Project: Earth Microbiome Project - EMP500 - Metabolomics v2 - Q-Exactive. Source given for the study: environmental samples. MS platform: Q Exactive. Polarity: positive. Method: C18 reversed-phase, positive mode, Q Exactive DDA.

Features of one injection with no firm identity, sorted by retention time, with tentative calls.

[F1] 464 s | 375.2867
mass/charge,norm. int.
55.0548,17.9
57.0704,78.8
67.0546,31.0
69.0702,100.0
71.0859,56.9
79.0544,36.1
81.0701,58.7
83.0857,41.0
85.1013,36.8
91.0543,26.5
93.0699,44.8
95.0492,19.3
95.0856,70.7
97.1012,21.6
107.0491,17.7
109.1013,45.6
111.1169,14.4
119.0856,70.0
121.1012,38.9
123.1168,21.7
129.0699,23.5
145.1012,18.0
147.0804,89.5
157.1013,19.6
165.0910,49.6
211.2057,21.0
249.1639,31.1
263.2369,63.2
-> Ion formula probably C24H39O3+. Confidence 0.70.
Fragment ions: 55.0548 C4H7+ | 57.0704 C4H9+ | 67.0546 C5H7+ | 69.0702 C5H9+ | 71.0859 C5H11+ | 79.0544 C6H7+ | 81.0701 C6H9+ | 83.0857 C6H11+ | 85.1013 C6H13+ | 91.0543 C7H7+ | 93.0699 C7H9+ | 95.0492 C6H7O+ | 95.0856 C7H11+ | 97.1012 C7H13+ | 107.0491 C7H7O+ | 109.1013 C8H13+ | 111.1169 C8H15+ | 119.0856 C9H11+ | 129.0699 C10H9+ | 147.0804 C10H11O+ | 157.1013 C12H13+ | 165.0910 C10H13O2+ | 211.2057 C14H27O+ | 263.2369 C18H31O+

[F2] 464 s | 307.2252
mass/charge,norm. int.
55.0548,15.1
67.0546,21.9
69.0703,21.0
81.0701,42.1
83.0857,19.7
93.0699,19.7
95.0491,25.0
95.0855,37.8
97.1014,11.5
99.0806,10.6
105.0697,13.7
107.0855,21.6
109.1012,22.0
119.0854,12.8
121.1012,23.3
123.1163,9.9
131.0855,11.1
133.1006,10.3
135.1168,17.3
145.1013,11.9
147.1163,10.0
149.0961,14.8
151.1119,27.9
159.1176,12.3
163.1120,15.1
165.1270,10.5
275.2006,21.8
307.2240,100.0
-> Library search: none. No confident formula. By mass alone: 165.1270 C11H17O+, 163.1120 C11H15O+, 151.1119 C10H15O+, 149.0961 C10H13O+, 119.0854 C9H11+, 109.1012 C8H13+, 107.0855 C8H11+, 105.0697 C8H9+, 99.0806 C6H11O+, 97.1014 C7H13+, 95.0855 C7H11+, 95.0491 C6H7O+, 93.0699 C7H9+, 83.0857 C6H11+, 81.0701 C6H9+, 69.0703 C5H9+, 67.0546 C5H7+.

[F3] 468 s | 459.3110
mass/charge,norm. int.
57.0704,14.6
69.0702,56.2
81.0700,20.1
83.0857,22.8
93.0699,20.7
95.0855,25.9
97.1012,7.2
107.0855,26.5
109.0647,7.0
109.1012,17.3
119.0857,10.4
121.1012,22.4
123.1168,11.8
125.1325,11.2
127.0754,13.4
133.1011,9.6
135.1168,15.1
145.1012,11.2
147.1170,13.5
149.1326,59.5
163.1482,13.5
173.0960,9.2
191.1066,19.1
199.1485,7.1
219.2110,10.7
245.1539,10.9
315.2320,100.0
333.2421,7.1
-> [M+H]+ of C28H42O5; a weak lead is Chaxine B, CC(C)C(C)C=CC(C)C1CCC2C(=CC(=O)OC3(C)CCC(O)CC3=O)C(=O)CCC21C or something close to it. Class: Prenol lipids. Confidence 0.51.
Ranked candidates for C28H42O5 [M+H]+: 0.41 Chaxine B, CC(C)C(C)C=CC(C)C1CCC2C(=CC(=O)OC3(C)CCC(O)CC3=O)C(=O)CCC21C | 0.16 CC(C)C(C)C=CC(C)C1CCC2C(=CC(=O)OC3CCC(C)(O)C(=O)C3)C(=O)CCC21C | 0.43 not listed
Fragment ions: 57.0704 C4H9+ | 69.0702 C5H9+ | 81.0700 C6H9+ | 83.0857 C6H11+ | 93.0699 C7H9+ | 95.0855 C7H11+ | 97.1012 C7H13+ | 107.0855 C8H11+ | 109.0647 C7H9O+ | 109.1012 C8H13+ | 119.0857 C9H11+ | 125.1325 C9H17+ | 127.0754 C7H11O2+ | 163.1482 C12H19+ | 173.0960 C12H13O+ | 191.1066 C12H15O2+ | 199.1485 C15H19+ | 219.2110 C16H27+ | 245.1539 C16H21O2+ | 315.2320 C21H31O2+ | 333.2421 C21H33O3+

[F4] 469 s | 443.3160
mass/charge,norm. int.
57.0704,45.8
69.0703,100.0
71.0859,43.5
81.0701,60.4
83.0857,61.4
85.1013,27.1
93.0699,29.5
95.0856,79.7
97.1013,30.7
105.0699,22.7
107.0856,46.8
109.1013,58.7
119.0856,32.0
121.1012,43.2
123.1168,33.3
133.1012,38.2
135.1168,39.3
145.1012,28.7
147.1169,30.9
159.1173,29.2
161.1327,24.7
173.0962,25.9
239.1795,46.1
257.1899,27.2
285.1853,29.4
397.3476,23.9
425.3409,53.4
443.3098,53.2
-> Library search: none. Candidate ion formulas, none certain: C28H43O4+ 0.88. Under C28H43O4+: fragments: 285.1853 C19H25O2+, 257.1899 C18H25O+, 239.1795 C18H23+, 173.0962 C12H13O+, 119.0856 C9H11+, 109.1013 C8H13+, 107.0856 C8H11+, 105.0699 C8H9+, 97.1013 C7H13+, 95.0856 C7H11+, 93.0699 C7H9+, 85.1013 C6H13+, 83.0857 C6H11+, 81.0701 C6H9+, 71.0859 C5H11+, 69.0703 C5H9+, 57.0704 C4H9+.

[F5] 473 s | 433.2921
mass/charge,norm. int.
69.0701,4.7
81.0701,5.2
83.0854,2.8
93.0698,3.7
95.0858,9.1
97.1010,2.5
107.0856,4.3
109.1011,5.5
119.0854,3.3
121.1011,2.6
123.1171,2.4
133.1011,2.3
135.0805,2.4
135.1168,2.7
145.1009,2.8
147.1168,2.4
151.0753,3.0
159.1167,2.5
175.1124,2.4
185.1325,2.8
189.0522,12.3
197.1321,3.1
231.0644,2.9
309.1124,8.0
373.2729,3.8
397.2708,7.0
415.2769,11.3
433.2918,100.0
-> Ion formula probably C24H42NaO5+. Confidence 0.52.
Fragment ions: 69.0701 C5H9+ | 81.0701 C6H9+ | 83.0854 C6H11+ | 93.0698 C7H9+ | 95.0858 C7H11+ | 97.1010 C7H13+ | 107.0856 C8H11+ | 109.1011 C8H13+ | 119.0854 C9H11+ | 135.0805 C9H11O+ | 151.0753 C9H11O2+ | 175.1124 C12H15O+ | 185.1325 C14H17+ | 189.0522 C9H10NaO3+ | 197.1321 C15H17+ | 373.2729 C24H37O3+ (H5NaO2 lost) | 433.2918 C24H42NaO5+ precursor

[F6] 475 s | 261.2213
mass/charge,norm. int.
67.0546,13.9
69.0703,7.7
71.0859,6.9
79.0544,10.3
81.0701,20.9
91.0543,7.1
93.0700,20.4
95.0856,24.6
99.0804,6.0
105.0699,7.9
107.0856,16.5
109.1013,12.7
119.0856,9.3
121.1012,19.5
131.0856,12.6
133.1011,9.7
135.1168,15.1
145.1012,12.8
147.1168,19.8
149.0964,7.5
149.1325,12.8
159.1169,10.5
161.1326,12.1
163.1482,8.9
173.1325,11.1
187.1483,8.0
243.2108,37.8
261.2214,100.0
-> A weak lead: FA 18:3, C18H30O2, [M+H-H2O]+. Confidence 0.53.
Fragment ions: 67.0546 C5H7+ | 69.0703 C5H9+ | 71.0859 C5H11+ | 79.0544 C6H7+ | 81.0701 C6H9+ | 91.0543 C7H7+ | 93.0700 C7H9+ | 95.0856 C7H11+ | 99.0804 C6H11O+ | 105.0699 C8H9+ | 107.0856 C8H11+ | 109.1013 C8H13+ | 119.0856 C9H11+ | 149.0964 C10H13O+ | 163.1482 C12H19+ (C6H10O lost) | 187.1483 C14H19+ (C4H10O lost) | 243.2108 C18H27+ (H2O lost) | 261.2214 C18H29O+ precursor

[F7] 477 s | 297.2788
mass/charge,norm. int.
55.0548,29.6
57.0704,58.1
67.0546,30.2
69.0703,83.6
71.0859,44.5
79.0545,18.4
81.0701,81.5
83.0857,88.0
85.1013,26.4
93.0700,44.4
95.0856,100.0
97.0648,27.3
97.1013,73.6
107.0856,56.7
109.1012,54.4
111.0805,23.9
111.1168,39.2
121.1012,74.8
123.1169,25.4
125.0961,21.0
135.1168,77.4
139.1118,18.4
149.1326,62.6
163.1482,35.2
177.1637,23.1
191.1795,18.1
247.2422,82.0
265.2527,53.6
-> A weak lead: FA 18:1 methyl ester, C19H36O2, [M+H]+. Confidence 0.64.
Fragment ions: 55.0548 C4H7+ | 57.0704 C4H9+ | 67.0546 C5H7+ | 69.0703 C5H9+ | 71.0859 C5H11+ | 79.0545 C6H7+ | 81.0701 C6H9+ | 83.0857 C6H11+ | 85.1013 C6H13+ | 93.0700 C7H9+ | 95.0856 C7H11+ | 97.0648 C6H9O+ | 97.1013 C7H13+ | 107.0856 C8H11+ | 109.1012 C8H13+ | 111.0805 C7H11O+ | 111.1168 C8H15+ | 125.0961 C8H13O+ | 139.1118 C9H15O+ | 163.1482 C12H19+ | 247.2422 C18H31+ (CH6O2 lost) | 265.2527 C18H33O+ (CH4O lost)

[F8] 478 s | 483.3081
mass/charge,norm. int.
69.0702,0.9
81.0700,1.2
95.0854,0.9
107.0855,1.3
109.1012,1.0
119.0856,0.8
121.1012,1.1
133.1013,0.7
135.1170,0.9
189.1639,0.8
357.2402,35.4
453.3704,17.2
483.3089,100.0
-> Ion formula probably C28H44NaO5+. Another ion of the same compound would help confirm this. Confidence 0.58.
Fragment ions: 357.2402 C21H34NaO3+ | 483.3089 C28H44NaO5+ precursor

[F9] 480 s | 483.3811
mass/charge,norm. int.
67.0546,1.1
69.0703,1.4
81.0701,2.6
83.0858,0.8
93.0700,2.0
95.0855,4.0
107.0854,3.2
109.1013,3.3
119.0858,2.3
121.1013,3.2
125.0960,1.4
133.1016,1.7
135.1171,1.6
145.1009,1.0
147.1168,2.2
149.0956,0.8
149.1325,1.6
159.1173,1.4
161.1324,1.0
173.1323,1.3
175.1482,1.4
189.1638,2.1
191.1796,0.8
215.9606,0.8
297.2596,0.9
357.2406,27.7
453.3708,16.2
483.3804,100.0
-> Ion formula probably C30H52NaO3+. This scan alone may not settle the call. Confidence 0.70.
Fragment ions: 69.0703 C5H9+ | 81.0701 C6H9+ | 93.0700 C7H9+ | 95.0855 C7H11+ | 107.0854 C8H11+ | 109.1013 C8H13+ | 119.0858 C9H11+ | 125.0960 C8H13O+ | 175.1482 C13H19+ | 189.1638 C14H21+ | 357.2406 C21H34NaO3+ | 453.3708 C29H50NaO2+ (CH2O lost) | 483.3804 C30H52NaO3+ precursor

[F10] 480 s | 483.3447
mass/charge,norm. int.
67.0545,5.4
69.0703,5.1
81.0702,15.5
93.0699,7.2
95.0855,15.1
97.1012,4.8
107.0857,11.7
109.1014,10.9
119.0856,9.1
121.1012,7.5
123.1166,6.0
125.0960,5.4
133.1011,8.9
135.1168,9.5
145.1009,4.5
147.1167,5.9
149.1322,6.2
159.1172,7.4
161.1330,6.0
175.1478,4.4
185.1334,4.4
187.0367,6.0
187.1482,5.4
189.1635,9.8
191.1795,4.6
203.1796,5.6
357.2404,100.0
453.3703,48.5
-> Ion formula probably C29H48NaO4+. Another ion of the same compound would help confirm this. Confidence 0.79.
Fragment ions: 67.0545 C5H7+ | 69.0703 C5H9+ | 81.0702 C6H9+ | 93.0699 C7H9+ | 95.0855 C7H11+ | 97.1012 C7H13+ | 107.0857 C8H11+ | 109.1014 C8H13+ | 119.0856 C9H11+ | 125.0960 C8H13O+ | 175.1478 C13H19+ | 185.1334 C14H17+ | 187.0367 C9H8NaO3+ | 187.1482 C14H19+ | 189.1635 C14H21+ | 191.1795 C14H23+ | 203.1796 C15H23+ | 357.2404 C21H34NaO3+

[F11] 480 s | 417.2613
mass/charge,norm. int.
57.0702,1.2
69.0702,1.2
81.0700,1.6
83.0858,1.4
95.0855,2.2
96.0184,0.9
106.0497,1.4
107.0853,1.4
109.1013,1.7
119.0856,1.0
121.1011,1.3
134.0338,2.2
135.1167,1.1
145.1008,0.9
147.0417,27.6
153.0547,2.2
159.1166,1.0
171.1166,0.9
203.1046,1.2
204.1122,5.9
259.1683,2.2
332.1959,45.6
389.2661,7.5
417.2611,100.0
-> Ion formula probably C23H38NaO5+. Another ion of the same compound would help confirm this. Confidence 0.90.
Fragment ions: 95.0855 C7H11+ | 147.0417 C7H8NaO2+ | 153.0547 C8H9O3+ | 259.1683 C17H23O2+ | 332.1959 C18H29NaO4+• | 389.2661 C22H38NaO4+ (CO lost) | 417.2611 C23H38NaO5+ precursor

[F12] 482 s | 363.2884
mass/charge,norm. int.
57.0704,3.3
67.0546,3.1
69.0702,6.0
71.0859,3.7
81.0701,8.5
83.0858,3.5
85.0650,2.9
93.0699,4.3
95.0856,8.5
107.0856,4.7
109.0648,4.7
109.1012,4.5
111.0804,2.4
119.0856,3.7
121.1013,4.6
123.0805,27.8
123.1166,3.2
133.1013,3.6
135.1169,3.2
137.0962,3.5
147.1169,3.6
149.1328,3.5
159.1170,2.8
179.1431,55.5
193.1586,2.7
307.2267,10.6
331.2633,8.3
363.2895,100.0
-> [M+H]+ of C23H38O3; a weak lead is methyl 11-(3,4-dimethyl-5-pentylfuran-2-yl)undec-10-enoate, CCCCCc1oc(C=CCCCCCCCCC(=O)OC)c(C)c1C or something close to it. Class: Fatty Acyls. Confidence 0.56.
Ranked candidates for C23H38O3 [M+H]+: 0.56 methyl 11-(3,4-dimethyl-5-pentylfuran-2-yl)undec-10-enoate, CCCCCc1oc(C=CCCCCCCCCC(=O)OC)c(C)c1C | 0.44 not listed
Fragment ions: 57.0704 C4H9+ | 67.0546 C5H7+ | 69.0702 C5H9+ | 71.0859 C5H11+ | 81.0701 C6H9+ | 83.0858 C6H11+ | 85.0650 C5H9O+ | 93.0699 C7H9+ | 95.0856 C7H11+ | 107.0856 C8H11+ | 109.0648 C7H9O+ | 109.1012 C8H13+ | 111.0804 C7H11O+ | 119.0856 C9H11+ | 123.0805 C8H11O+ | 137.0962 C9H13O+ | 179.1431 C12H19O+ | 193.1586 C13H21O+ | 307.2267 C19H31O3+ (C4H8 lost) | 331.2633 C22H35O2+ (CH4O lost) | 363.2895 C23H39O3+ precursor

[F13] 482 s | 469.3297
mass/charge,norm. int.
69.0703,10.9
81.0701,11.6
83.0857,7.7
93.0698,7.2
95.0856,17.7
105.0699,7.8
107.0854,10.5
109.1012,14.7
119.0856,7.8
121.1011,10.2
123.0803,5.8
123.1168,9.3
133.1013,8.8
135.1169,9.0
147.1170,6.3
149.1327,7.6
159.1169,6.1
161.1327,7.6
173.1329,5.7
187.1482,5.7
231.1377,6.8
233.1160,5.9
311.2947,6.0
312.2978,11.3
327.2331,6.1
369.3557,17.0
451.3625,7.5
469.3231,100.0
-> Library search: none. No confident formula. By mass alone: 123.0803 C8H11O+, 119.0856 C9H11+, 109.1012 C8H13+, 107.0854 C8H11+, 105.0699 C8H9+, 95.0856 C7H11+, 93.0698 C7H9+, 83.0857 C6H11+, 81.0701 C6H9+, 69.0703 C5H9+.

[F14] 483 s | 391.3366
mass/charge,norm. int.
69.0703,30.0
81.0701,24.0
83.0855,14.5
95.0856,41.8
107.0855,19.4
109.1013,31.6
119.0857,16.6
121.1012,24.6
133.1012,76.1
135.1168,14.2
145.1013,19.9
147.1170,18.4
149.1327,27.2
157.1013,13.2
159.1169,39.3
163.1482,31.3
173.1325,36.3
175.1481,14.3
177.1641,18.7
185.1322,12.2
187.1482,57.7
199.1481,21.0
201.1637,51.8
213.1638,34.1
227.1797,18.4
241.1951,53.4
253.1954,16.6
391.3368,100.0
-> Ion formula probably C29H43+. Confidence 0.74.
Fragment ions: 69.0703 C5H9+ | 81.0701 C6H9+ | 83.0855 C6H11+ | 95.0856 C7H11+ | 107.0855 C8H11+ | 109.1013 C8H13+ | 119.0857 C9H11+ | 157.1013 C12H13+ | 163.1482 C12H19+ | 175.1481 C13H19+ | 177.1641 C13H21+ | 185.1322 C14H17+ | 187.1482 C14H19+ | 199.1481 C15H19+ | 201.1637 C15H21+ | 213.1638 C16H21+ | 227.1797 C17H23+ | 241.1951 C18H25+ | 253.1954 C19H25+ | 391.3368 C29H43+ precursor

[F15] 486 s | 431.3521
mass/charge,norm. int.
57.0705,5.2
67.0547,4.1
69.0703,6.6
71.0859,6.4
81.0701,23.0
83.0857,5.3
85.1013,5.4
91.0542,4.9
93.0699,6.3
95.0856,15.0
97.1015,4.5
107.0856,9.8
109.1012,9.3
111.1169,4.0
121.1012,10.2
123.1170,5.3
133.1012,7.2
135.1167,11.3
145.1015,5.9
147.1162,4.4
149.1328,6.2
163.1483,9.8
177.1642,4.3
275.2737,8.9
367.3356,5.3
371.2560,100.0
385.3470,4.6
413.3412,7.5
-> The ion is C28H47O3+.

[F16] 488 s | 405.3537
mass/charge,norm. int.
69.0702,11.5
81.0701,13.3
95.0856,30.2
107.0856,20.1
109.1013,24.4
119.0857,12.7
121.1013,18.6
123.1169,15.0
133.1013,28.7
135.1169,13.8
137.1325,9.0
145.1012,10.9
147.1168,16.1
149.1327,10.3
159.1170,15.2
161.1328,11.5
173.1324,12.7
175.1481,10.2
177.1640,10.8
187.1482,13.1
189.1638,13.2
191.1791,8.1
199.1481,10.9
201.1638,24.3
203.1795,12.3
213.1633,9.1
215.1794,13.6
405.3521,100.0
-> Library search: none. No confident formula. By mass alone: 137.1325 C10H17+, 119.0857 C9H11+, 109.1013 C8H13+, 107.0856 C8H11+, 95.0856 C7H11+, 81.0701 C6H9+, 69.0702 C5H9+.

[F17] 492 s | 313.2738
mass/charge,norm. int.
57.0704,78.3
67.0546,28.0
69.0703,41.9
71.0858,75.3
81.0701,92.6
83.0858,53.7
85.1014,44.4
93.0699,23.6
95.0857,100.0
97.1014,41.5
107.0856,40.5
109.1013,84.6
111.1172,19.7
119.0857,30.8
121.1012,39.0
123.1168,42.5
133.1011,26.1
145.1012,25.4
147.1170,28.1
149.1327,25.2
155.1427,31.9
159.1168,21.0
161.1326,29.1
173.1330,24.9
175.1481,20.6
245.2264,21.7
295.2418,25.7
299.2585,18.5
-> Ion C19H37O3+, likely [M+H]+ of C19H36O3; structure open. Class: Fatty Acyls. Confidence 0.79.
Fragment ions: 57.0704 C4H9+ | 67.0546 C5H7+ | 69.0703 C5H9+ | 71.0858 C5H11+ | 81.0701 C6H9+ | 83.0858 C6H11+ | 85.1014 C6H13+ | 93.0699 C7H9+ | 95.0857 C7H11+ | 97.1014 C7H13+ | 107.0856 C8H11+ | 109.1013 C8H13+ | 111.1172 C8H15+ | 119.0857 C9H11+ | 155.1427 C10H19O+ | 245.2264 C18H29+ (CH8O3 lost) | 299.2585 C18H35O3+ (CH2 lost)

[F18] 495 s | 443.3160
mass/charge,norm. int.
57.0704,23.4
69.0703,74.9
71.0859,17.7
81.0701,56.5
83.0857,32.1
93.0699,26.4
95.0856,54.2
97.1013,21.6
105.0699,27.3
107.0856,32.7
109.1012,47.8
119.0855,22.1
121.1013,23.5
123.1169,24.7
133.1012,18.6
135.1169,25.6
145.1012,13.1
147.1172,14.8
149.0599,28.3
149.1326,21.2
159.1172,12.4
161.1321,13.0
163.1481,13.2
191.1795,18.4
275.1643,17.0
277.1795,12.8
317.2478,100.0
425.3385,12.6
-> Ion formula probably C28H43O4+. This scan alone may not settle the call. Confidence 0.86.
Fragment ions: 57.0704 C4H9+ | 69.0703 C5H9+ | 71.0859 C5H11+ | 81.0701 C6H9+ | 83.0857 C6H11+ | 93.0699 C7H9+ | 95.0856 C7H11+ | 97.1013 C7H13+ | 105.0699 C8H9+ | 107.0856 C8H11+ | 109.1012 C8H13+ | 119.0855 C9H11+ | 149.0599 C9H9O2+ | 163.1481 C12H19+ | 191.1795 C14H23+ | 275.1643 C17H23O3+ | 277.1795 C17H25O3+ | 317.2478 C21H33O2+

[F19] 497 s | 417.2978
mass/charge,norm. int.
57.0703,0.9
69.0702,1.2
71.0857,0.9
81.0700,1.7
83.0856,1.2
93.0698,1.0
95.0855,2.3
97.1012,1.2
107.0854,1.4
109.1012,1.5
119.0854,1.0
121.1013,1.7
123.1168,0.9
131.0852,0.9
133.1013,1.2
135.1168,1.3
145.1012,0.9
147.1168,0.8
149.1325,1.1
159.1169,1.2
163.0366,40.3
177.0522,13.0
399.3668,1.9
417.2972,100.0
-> Ion formula probably C24H42NaO4+. Another ion of the same compound would help confirm this. Confidence 0.67.
Fragment ions: 81.0700 C6H9+ | 95.0855 C7H11+ | 163.0366 C7H8NaO3+ | 177.0522 C8H10NaO3+ | 417.2972 C24H42NaO4+ precursor
